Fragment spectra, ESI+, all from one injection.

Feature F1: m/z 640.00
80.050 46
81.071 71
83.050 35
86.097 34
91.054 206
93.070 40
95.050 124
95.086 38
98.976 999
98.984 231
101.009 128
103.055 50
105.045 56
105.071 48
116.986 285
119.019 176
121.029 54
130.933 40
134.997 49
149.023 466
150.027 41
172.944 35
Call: Reads as inorganic or metal-containing ion. This scan alone may not settle the call. Confidence 0.78. It comes off at 6.9 min.

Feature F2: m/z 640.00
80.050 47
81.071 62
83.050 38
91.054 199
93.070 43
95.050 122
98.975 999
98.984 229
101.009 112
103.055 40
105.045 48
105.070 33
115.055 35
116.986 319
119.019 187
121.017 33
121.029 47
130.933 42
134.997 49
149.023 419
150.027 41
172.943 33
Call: Reads as inorganic or metal-containing ion. This scan alone may not settle the call. Confidence 0.78. It comes off at 6.9 min.

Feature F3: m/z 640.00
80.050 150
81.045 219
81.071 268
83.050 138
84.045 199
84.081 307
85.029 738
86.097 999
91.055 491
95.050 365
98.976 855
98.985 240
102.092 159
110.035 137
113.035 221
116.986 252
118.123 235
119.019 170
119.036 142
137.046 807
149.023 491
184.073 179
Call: Reads as inorganic or metal-containing ion. This scan alone may not settle the call. Confidence 0.78. It comes off at 6.9 min.

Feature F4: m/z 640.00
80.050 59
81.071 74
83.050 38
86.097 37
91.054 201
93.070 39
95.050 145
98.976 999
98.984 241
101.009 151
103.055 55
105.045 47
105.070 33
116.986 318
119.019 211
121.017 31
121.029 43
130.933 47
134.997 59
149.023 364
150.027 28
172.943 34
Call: Reads as inorganic or metal-containing ion. This scan alone may not settle the call. Confidence 0.78. It comes off at 6.9 min.

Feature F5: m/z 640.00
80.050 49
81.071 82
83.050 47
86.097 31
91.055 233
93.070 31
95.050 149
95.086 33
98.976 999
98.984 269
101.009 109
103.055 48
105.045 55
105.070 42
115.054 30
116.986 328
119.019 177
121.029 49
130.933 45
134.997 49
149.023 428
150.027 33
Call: Reads as inorganic or metal-containing ion. This scan alone may not settle the call. Confidence 0.78. It comes off at 6.9 min.

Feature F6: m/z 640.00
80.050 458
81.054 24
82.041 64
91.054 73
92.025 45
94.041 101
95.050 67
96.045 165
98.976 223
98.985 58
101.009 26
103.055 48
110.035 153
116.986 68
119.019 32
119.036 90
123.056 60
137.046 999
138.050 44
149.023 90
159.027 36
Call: Reads as inorganic or metal-containing ion. This scan alone may not settle the call. Confidence 0.78. It comes off at 6.9 min.

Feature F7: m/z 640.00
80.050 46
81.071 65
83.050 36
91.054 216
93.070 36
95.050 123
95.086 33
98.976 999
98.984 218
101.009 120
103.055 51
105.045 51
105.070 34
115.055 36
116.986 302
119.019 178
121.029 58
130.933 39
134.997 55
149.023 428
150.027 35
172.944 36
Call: Reads as inorganic or metal-containing ion. This scan alone may not settle the call. Confidence 0.78. It comes off at 6.9 min.

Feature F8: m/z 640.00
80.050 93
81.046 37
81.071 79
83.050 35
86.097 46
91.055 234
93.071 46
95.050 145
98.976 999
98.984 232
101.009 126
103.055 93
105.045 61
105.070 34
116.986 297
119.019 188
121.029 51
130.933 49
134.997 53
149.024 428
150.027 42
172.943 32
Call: Reads as inorganic or metal-containing ion. This scan alone may not settle the call. Confidence 0.78. It comes off at 6.9 min.

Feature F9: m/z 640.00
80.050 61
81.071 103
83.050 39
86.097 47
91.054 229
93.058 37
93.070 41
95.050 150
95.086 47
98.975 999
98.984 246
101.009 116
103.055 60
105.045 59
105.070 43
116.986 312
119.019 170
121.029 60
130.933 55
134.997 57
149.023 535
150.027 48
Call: Reads as inorganic or metal-containing ion. This scan alone may not settle the call. Confidence 0.78. It comes off at 6.9 min.

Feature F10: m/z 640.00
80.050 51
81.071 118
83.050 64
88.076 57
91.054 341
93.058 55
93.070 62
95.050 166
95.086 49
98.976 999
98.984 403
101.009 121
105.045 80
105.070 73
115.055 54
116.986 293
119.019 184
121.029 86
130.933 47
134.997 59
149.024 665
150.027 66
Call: Reads as inorganic or metal-containing ion. This scan alone may not settle the call. Confidence 0.78. It comes off at 6.9 min.

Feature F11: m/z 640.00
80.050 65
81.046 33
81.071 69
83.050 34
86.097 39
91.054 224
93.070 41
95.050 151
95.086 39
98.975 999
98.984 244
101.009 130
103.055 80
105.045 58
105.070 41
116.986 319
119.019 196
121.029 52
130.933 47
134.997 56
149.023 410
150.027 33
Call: Reads as inorganic or metal-containing ion. This scan alone may not settle the call. Confidence 0.78. It comes off at 6.9 min.

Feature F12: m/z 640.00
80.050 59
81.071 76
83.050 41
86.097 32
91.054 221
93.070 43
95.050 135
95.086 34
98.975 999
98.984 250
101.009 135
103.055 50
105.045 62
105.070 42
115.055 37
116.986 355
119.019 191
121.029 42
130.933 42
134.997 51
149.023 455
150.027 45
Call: Reads as inorganic or metal-containing ion. This scan alone may not settle the call. Confidence 0.78. It comes off at 6.9 min.

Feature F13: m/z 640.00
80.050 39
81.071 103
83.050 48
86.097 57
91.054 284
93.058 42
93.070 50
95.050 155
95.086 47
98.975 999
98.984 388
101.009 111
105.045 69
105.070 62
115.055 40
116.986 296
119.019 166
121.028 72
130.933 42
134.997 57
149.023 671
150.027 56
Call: Reads as inorganic or metal-containing ion. This scan alone may not settle the call. Confidence 0.78. It comes off at 6.9 min.

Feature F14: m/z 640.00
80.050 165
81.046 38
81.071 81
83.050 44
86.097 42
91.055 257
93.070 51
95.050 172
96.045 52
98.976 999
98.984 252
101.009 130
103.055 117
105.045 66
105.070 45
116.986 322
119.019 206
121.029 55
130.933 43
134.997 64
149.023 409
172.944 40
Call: Reads as inorganic or metal-containing ion. This scan alone may not settle the call. Confidence 0.78. It comes off at 6.9 min.

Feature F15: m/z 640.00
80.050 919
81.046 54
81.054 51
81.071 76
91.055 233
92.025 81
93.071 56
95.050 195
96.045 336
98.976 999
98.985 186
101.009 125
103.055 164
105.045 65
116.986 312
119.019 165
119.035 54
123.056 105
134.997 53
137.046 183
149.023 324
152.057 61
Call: Reads as inorganic or metal-containing ion. This scan alone may not settle the call. Confidence 0.78. It comes off at 6.9 min.

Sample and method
Sample origin: Ovis aries
MS platform: SYNAPT G2 HDMS (Waters)
Preparation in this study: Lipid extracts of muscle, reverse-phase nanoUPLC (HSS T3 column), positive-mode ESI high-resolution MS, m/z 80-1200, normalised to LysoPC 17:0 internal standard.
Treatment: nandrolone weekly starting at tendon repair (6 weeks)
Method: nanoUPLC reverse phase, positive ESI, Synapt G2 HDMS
Material: infraspinatus muscle
Study: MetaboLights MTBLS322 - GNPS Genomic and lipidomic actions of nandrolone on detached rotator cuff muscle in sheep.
